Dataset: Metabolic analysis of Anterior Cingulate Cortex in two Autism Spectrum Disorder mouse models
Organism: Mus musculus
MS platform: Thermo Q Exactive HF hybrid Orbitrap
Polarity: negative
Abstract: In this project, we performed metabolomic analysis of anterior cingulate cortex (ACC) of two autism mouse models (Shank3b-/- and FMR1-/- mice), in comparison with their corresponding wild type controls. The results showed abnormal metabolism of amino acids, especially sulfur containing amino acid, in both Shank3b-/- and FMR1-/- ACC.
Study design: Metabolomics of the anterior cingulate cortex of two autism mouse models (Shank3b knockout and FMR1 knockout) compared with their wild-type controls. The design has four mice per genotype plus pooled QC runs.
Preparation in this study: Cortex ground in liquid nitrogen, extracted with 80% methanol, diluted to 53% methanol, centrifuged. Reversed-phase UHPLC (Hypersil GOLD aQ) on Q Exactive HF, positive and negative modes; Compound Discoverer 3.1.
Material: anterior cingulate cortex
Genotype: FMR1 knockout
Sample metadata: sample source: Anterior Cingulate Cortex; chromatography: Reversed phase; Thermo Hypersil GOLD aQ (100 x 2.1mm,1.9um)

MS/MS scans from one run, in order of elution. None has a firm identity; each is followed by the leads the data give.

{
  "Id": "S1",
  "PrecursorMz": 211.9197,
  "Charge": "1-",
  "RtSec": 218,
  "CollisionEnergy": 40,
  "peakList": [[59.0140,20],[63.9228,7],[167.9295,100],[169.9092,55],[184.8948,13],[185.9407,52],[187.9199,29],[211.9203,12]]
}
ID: Likely inorganic or metal-containing ion. Confidence 0.80.

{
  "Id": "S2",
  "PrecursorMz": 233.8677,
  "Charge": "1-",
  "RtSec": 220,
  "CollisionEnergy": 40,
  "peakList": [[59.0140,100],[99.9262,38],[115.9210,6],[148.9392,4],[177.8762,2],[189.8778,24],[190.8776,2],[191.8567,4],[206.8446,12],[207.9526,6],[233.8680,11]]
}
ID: Likely inorganic or metal-containing ion. Confidence 0.80.

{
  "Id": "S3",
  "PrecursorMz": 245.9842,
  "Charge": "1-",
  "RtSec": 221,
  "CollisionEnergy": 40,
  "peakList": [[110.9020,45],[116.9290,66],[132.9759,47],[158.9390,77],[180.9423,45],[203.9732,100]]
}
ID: Likely inorganic or metal-containing ion. Confidence 0.80.
